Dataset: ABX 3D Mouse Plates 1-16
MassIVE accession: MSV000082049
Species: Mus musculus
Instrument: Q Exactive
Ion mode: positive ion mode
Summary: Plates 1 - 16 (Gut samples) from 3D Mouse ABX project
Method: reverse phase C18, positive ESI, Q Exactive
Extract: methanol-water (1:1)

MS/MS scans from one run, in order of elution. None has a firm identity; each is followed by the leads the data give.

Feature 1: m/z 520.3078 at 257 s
70.0656;0.06 "C4H8N+"
84.0446;0.03
86.0966;0.07 "C5H12N+"
126.0221;0.06 "C2H8NO3S+"
129.0657;0.09
130.0502;0.12 "C5H8NO3+"
147.0764;0.17
148.0040;0.84
166.0534;0.15 "C5H12NO3S+"
289.1780;0.03
319.2434;0.08
337.2531;0.21
338.2573;0.06
357.2401;0.05 "C21H34NaO3+ loss of C6H13NO2S"
363.1506;0.09
395.2571;0.09
456.3085;0.37 "C26H43NNaO4+ loss of CH4OS"
483.3236;0.07
484.2508;0.07
484.3243;0.06
502.2587;0.05
520.3087;1.00 "C27H47NNaO5S+ (precursor)"
Interpretation: Best ion formula, uncertain: C27H47NNaO5S+. This scan alone may not settle the call.

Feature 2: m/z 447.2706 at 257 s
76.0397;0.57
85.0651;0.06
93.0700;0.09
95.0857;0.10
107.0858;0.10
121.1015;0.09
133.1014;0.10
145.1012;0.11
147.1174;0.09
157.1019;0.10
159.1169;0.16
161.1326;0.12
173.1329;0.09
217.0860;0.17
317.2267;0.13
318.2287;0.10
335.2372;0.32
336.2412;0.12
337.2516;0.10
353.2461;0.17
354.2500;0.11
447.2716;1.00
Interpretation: Mass differences fit C5H7NO3 to 318.2287. Small ions: 173.1329 C13H17+, 161.1326 C12H17+, 159.1169 C12H15+, 157.1019 C12H13+, 147.1174 C11H15+, 145.1012 C11H13+, 133.1014 C10H13+, 121.1015 C9H13+, 107.0858 C8H11+, 95.0857 C7H11+, 93.0700 C7H9+, 85.0651 C5H9O+, 76.0397 C2H6NO2+.

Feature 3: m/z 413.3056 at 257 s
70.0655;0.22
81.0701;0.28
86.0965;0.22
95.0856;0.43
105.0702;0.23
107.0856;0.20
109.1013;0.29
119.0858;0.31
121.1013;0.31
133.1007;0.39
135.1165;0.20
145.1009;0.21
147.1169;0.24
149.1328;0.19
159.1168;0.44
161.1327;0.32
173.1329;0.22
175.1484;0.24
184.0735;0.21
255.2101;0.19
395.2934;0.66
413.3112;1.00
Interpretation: Small ions: 173.1329 C13H17+, 161.1327 C12H17+, 159.1168 C12H15+, 149.1328 C11H17+, 147.1169 C11H15+, 145.1009 C11H13+, 135.1165 C10H15+, 133.1007 C10H13+, 121.1013 C9H13+, 119.0858 C9H11+, 109.1013 C8H13+, 107.0856 C8H11+, 105.0702 C8H9+, 95.0856 C7H11+, 86.0965 C5H12N+, 81.0701 C6H9+, 70.0655 C4H8N+. Possible markers: 70.0655 (proline immonium).

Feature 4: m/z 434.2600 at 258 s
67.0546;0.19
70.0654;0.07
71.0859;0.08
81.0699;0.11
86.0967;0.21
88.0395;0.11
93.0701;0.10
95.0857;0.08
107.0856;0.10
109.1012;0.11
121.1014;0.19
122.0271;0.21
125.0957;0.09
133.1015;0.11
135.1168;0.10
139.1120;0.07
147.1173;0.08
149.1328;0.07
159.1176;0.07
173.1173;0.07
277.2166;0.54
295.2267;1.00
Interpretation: Small ions: 159.1176 C12H15+, 149.1328 C11H17+, 147.1173 C11H15+, 139.1120 C9H15O+, 135.1168 C10H15+, 133.1015 C10H13+, 121.1014 C9H13+, 109.1012 C8H13+, 107.0856 C8H11+, 95.0857 C7H11+, 93.0701 C7H9+, 88.0395 C3H6NO2+, 86.0967 C5H12N+, 81.0699 C6H9+, 71.0859 C5H11+, 70.0654 C4H8N+, 67.0546 C5H7+. Possible markers: 86.0967 (leucine or isoleucine immonium).

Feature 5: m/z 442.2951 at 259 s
60.0449;0.26 "C2H6NO+"
81.0701;0.11 "C6H9+"
88.0396;0.17 "C3H6NO2+"
106.0500;1.00 "C3H8NO3+"
107.0857;0.15 "C8H11+"
121.1012;0.09 "C9H13+"
145.0287;0.10 "C9H5O2+"
145.1013;0.12 "C11H13+"
159.1170;0.12 "C12H15+"
177.0551;0.30 "C10H9O3+"
188.0921;0.11 "C8H14NO4+"
199.1490;0.11 "C15H19+"
209.1322;0.30 "C16H17+"
211.1486;0.11 "C16H19+"
213.1642;0.15 "C16H21+"
225.1654;0.11
227.1443;0.25 "C16H19O+"
227.1800;0.12 "C17H23+"
295.2433;0.10 "C22H31+ loss of C5H9NO4"
319.2426;0.47 "C24H31+ loss of C3H9NO4"
337.2529;0.73 "C24H33O+ loss of C3H7NO3"
442.2966;0.42 "C27H40NO4+ (precursor)"
Interpretation: Ion C27H40NO4+, likely [M+H-2H2O]+ of C27H43NO6; structure open. Class: Steroids and steroid derivatives.
Candidates for C27H43NO6 [M+H-2H2O]+, with the chance of each: 0.15 CC(CCC(=O)NC(CO)C(=O)O)C1CCC2=C3CCC4CC(O)CCC4(C)C3CC(O)C21C (in silico) | 0.85 something else

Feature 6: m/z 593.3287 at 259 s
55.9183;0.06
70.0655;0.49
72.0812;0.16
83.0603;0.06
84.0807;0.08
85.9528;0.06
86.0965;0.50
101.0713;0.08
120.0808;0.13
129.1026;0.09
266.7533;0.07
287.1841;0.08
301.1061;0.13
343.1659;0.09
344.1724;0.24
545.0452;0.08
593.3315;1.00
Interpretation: Small ions: 120.0808 C8H10N+, 101.0713 C4H9N2O+, 86.0965 C5H12N+, 84.0807 C5H10N+, 83.0603 C4H7N2+, 72.0812 C4H10N+, 70.0655 C4H8N+. Possible markers: 120.0808 (phenylalanine immonium), 86.0965 (leucine or isoleucine immonium), 84.0807 (lysine or pipecolate immonium). Tentative formulas, best first: C28H53N2O7S2+ 0.48.

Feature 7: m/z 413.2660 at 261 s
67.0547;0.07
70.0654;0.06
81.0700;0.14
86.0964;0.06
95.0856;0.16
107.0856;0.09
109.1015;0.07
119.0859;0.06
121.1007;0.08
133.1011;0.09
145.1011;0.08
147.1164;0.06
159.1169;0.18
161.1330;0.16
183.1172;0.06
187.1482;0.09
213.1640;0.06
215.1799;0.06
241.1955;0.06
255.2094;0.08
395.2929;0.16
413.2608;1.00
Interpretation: Small ions: 161.1330 C12H17+, 159.1169 C12H15+, 147.1164 C11H15+, 145.1011 C11H13+, 133.1011 C10H13+, 121.1007 C9H13+, 119.0859 C9H11+, 109.1015 C8H13+, 107.0856 C8H11+, 95.0856 C7H11+, 86.0964 C5H12N+, 81.0700 C6H9+, 70.0654 C4H8N+, 67.0547 C5H7+. Possible markers: 86.0964 (leucine or isoleucine immonium), 70.0654 (proline immonium).

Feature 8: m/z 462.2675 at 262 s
95.0856;0.08 "C7H11+"
105.0699;0.09 "C8H9+"
107.0856;0.12 "C8H11+"
126.0220;1.00 "C2H8NO3S+"
133.1012;0.11 "C10H13+"
145.1012;0.11 "C11H13+"
147.1169;0.10 "C11H15+"
157.1014;0.11 "C12H13+"
159.1169;0.24 "C12H15+"
161.1326;0.12 "C12H17+"
185.1326;0.13 "C14H17+"
199.1481;0.21 "C15H19+"
208.0640;0.25 "C7H14NO4S+"
209.1327;0.36 "C16H17+"
211.1482;0.11 "C16H19+"
213.1639;0.19 "C16H21+"
225.1641;0.09 "C17H21+"
227.1435;0.30 "C16H19O+"
227.1784;0.13
319.2421;0.39 "C24H31+ loss of C2H9NO4S"
337.2526;0.67 "C24H33O+ loss of C2H7NO3S"
462.2676;0.57 "C26H40NO4S+ (precursor)"
Interpretation: Best ion formula, uncertain: C26H40NO4S+.

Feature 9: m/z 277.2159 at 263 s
67.0546;0.26 "C5H7+"
69.0702;0.11 "C5H9+"
79.0543;0.19 "C6H7+ loss of C12H22O2"
81.0701;0.32 "C6H9+ loss of C12H20O2"
91.0544;0.10 "C7H7+ loss of C11H22O2"
93.0700;0.45 "C7H9+ loss of C11H20O2"
95.0856;0.31 "C7H11+ loss of C11H18O2"
105.0703;0.15 "C8H9+ loss of C10H20O2"
107.0858;0.30 "C8H11+ loss of C10H18O2"
109.1013;0.16 "C8H13+ loss of C10H16O2"
119.0858;0.10 "C9H11+ loss of C9H18O2"
121.1013;0.27 "C9H13+ loss of C9H16O2"
123.0443;0.36 "C7H7O2+ loss of C11H22"
133.1011;0.19 "C10H13+ loss of C8H16O2"
135.1169;0.27 "C10H15+ loss of C8H14O2"
147.1171;0.12 "C11H15+ loss of C7H14O2"
149.1326;0.23 "C11H17+ loss of C7H12O2"
161.1329;0.16 "C12H17+ loss of C6H12O2"
163.1121;0.09 "C11H15O+ loss of C7H14O"
181.9800;0.27
199.9901;0.47
277.2166;1.00 "C18H29O2+ (precursor)"
Interpretation: The ion is C18H29O2+. Class: Fatty Acyls.

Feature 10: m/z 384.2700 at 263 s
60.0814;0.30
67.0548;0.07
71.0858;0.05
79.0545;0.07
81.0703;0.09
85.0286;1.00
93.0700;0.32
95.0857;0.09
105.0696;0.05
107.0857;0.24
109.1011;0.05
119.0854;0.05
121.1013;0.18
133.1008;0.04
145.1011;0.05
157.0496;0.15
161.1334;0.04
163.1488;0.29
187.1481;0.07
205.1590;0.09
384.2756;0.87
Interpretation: Small ions: 163.1488 C12H19+, 121.1013 C9H13+, 109.1011 C8H13+, 107.0857 C8H11+, 105.0696 C8H9+, 95.0857 C7H11+, 93.0700 C7H9+, 85.0286 C4H5O2+, 81.0703 C6H9+, 79.0545 C6H7+, 71.0858 C5H11+, 67.0548 C5H7+, 60.0814 C3H10N+. Possible markers: 85.0286 (the acylcarnitine marker).

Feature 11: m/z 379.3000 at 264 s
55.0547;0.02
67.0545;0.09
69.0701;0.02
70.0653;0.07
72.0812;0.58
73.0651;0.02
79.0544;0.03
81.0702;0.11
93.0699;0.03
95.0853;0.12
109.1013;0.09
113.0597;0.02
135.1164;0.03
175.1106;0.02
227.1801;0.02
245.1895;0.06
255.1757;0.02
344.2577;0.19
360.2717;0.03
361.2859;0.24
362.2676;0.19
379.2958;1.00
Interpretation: Small ions: 109.1013 C8H13+, 95.0853 C7H11+, 93.0699 C7H9+, 81.0702 C6H9+, 79.0544 C6H7+, 72.0812 C4H10N+, 70.0653 C4H8N+, 67.0545 C5H7+.

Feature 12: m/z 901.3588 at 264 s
55.0548;0.05 "C4H7+"
56.0500;0.07 "C3H6N+"
70.0655;0.83 "C4H8N+"
72.0812;0.59 "C4H10N+"
74.0604;0.10 "C3H8NO+"
84.0448;0.47 "C4H6NO+"
84.0810;0.64 "C5H10N+"
86.0966;1.00 "C5H12N+"
87.0554;0.16 "C3H7N2O+"
101.0710;0.17 "C4H9N2O+"
102.0550;0.16 "C4H8NO2+"
104.0527;0.09
110.0714;0.23 "C5H8N3+"
120.0809;0.47 "C8H10N+"
129.1023;0.56
136.0758;0.26 "C8H10NO+"
136.9589;0.04
183.1502;0.05 "C10H19N2O+"
193.8947;0.04
211.1465;0.04
558.1848;0.06 "C28H29N3NaO8+"
779.1384;0.05
Interpretation: Best ion formula, uncertain: C48H54N4NaO12+. Another ion of the same compound would help confirm this.

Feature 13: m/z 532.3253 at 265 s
52.0027;0.03
64.9584;0.03
70.0654;0.12 "C4H8N+"
72.0811;0.05 "C4H10N+"
86.0966;0.15 "C5H12N+"
110.0711;0.05
117.1138;0.03
130.0642;0.03
142.0476;0.07 "C4H9NNaO3+"
160.1853;0.03
221.1458;0.04
413.2686;0.25
470.3253;0.18 "C27H45NNaO4+ loss of CH2O3"
514.3169;0.05 "C28H45NNaO6+ loss of H2O"
532.3240;1.00 "C28H47NNaO7+ (precursor)"
Interpretation: Likely Thr-CA, CC(O)C(NC(=O)CCC(C)C1CCC2C3C(O)CC4CC(O)CCC4(C)C3CC(O)C12C)C(=O)O or a close isomer (C28H47NO7, [M+Na]+). Class: Steroids and steroid derivatives.
Candidates for C28H47NO7 [M+Na]+, with the chance of each: 0.07 CC(O)C(NC(=O)CCC(C)C1C(O)CC2C3C(O)CC4CC(O)CCC4(C)C3CCC21C)C(=O)O (in silico) | 0.06 Thr-CA, CC(O)C(NC(=O)CCC(C)C1CCC2C3C(O)CC4CC(O)CCC4(C)C3CC(O)C12C)C(=O)O | 0.87 something else

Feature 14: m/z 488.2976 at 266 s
68.0335;0.01
86.0965;0.03 "C5H12N+"
147.1169;0.01 "C11H15+"
173.1304;0.01
247.2396;0.01
413.2668;0.10 "C24H38NaO4+ loss of C2H5NO2"
470.2875;0.10 "C26H41NNaO5+ loss of H2O"
481.9508;0.01
488.2988;1.00 "C26H43NNaO6+ (precursor)"
Interpretation: Likely glycocholic acid, CC(CCC(=O)NCC(=O)O)C1CCC2C3C(O)CC4CC(O)CCC4(C)C3CC(O)C12C or a close isomer (C26H43NO6, [M+Na]+). Class: Steroids and steroid derivatives.

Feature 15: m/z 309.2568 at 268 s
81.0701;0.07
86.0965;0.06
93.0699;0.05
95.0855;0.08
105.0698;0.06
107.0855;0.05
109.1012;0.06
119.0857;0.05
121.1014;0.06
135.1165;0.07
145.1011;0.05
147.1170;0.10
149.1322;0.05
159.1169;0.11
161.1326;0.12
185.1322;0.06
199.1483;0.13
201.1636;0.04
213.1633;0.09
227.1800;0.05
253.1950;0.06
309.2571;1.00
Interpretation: Mass differences fit C4H8 to 253.1950. Small ions: 161.1326 C12H17+, 159.1169 C12H15+, 149.1322 C11H17+, 147.1170 C11H15+, 145.1011 C11H13+, 135.1165 C10H15+, 121.1014 C9H13+, 119.0857 C9H11+, 109.1012 C8H13+, 107.0855 C8H11+, 105.0698 C8H9+, 95.0855 C7H11+, 93.0699 C7H9+, 86.0965 C5H12N+, 81.0701 C6H9+. Possible markers: 86.0965 (leucine or isoleucine immonium).

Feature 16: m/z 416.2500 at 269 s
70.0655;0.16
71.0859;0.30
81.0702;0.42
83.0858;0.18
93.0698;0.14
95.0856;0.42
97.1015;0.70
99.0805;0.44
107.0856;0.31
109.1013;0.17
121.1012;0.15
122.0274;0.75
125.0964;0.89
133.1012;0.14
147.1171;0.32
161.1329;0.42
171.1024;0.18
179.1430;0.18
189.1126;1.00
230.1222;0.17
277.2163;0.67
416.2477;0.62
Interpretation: Small ions: 171.1024 C9H15O3+, 161.1329 C12H17+, 147.1171 C11H15+, 133.1012 C10H13+, 125.0964 C8H13O+, 121.1012 C9H13+, 109.1013 C8H13+, 107.0856 C8H11+, 99.0805 C6H11O+, 97.1015 C7H13+, 95.0856 C7H11+, 93.0698 C7H9+, 83.0858 C6H11+, 81.0702 C6H9+, 71.0859 C5H11+, 70.0655 C4H8N+. Possible markers: 70.0655 (proline immonium).

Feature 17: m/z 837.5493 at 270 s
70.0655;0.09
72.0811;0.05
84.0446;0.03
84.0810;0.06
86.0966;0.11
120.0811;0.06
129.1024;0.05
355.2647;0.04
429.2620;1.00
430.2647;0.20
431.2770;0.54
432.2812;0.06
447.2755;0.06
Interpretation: Small ions: 120.0811 C8H10N+, 86.0966 C5H12N+, 84.0810 C5H10N+, 72.0811 C4H10N+, 70.0655 C4H8N+.

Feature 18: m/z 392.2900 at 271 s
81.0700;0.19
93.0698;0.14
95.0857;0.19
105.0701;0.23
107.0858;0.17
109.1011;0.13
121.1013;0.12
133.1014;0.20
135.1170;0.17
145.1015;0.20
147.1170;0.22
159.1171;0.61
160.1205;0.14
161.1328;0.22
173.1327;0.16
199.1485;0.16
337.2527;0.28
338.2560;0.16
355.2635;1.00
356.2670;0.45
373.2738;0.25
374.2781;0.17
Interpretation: Small ions: 173.1327 C13H17+, 161.1328 C12H17+, 159.1171 C12H15+, 147.1170 C11H15+, 145.1015 C11H13+, 135.1170 C10H15+, 133.1014 C10H13+, 121.1013 C9H13+, 109.1011 C8H13+, 107.0858 C8H11+, 105.0701 C8H9+, 95.0857 C7H11+, 93.0698 C7H9+, 81.0700 C6H9+.

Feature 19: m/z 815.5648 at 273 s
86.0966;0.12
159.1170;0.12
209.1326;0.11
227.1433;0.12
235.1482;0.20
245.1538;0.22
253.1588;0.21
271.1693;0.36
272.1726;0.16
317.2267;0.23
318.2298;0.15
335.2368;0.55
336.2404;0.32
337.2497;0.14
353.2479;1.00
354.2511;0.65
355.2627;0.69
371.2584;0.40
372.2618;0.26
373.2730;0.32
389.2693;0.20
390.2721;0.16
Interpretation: Small ions: 159.1170 C12H15+, 86.0966 C5H12N+.

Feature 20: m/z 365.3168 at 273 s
55.0547;0.05 "C4H7+"
67.0545;0.07 "C5H7+"
70.0655;0.23 "C4H8N+"
72.0811;0.70 "C4H10N+"
73.0651;0.05 "C4H9O+"
81.0702;0.10 "C6H9+"
93.0699;0.07 "C7H9+"
95.0855;0.12 "C7H11+"
98.0601;0.06 "C5H8NO+"
107.0857;0.05 "C8H11+"
109.1014;0.06 "C8H13+"
119.0857;0.05 "C9H11+"
121.1013;0.06 "C9H13+"
133.1013;0.06 "C10H13+"
135.1166;0.04 "C10H15+"
138.0553;0.07 "C7H8NO2+"
147.1170;0.05 "C11H15+"
161.1322;0.02
231.2118;0.02
348.2902;0.72 "C22H38NO2+ loss of NH3"
349.2942;0.07
365.3171;1.00 "C22H41N2O2+ (precursor)"
Interpretation: Tentatively the lipid FA 18:3;O amide of putrescine (C22H40N2O2, [M+H]+).

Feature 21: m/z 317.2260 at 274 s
81.0700;0.01
93.0697;0.01
95.0855;0.02 "C7H11+"
105.0701;0.01
119.0856;0.02 "C9H11+ loss of C15H18"
193.1013;0.01
194.1089;0.01
207.1169;0.02 "C16H15+ loss of C8H14"
209.1326;0.34 "C16H17+ loss of C8H12"
210.1360;0.02
221.1329;0.02 "C17H17+ loss of C7H12"
223.1484;0.03 "C17H19+ loss of C7H10"
225.1646;0.01
235.1483;0.09 "C18H19+ loss of C6H10"
237.1637;0.01
247.1479;0.02 "C19H19+ loss of C5H10"
249.1638;0.03 "C19H21+ loss of C5H8"
261.1636;0.04 "C20H21+ loss of C4H8"
263.1794;0.07 "C20H23+ loss of C4H6"
275.1789;0.04 "C21H23+ loss of C3H6"
302.2027;0.02
317.2265;1.00 "C24H29+ (precursor)"
Interpretation: Best ion formula, uncertain: C24H29+.

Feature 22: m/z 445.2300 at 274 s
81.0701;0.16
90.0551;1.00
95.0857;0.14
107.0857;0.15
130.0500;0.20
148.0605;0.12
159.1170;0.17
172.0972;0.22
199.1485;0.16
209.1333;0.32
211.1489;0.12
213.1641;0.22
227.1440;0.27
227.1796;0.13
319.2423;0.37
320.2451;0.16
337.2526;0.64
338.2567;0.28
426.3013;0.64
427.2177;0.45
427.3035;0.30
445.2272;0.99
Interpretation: Small ions: 172.0972 C8H14NO3+, 159.1170 C12H15+, 130.0500 C5H8NO3+, 107.0857 C8H11+, 95.0857 C7H11+, 90.0551 C3H8NO2+, 81.0701 C6H9+.
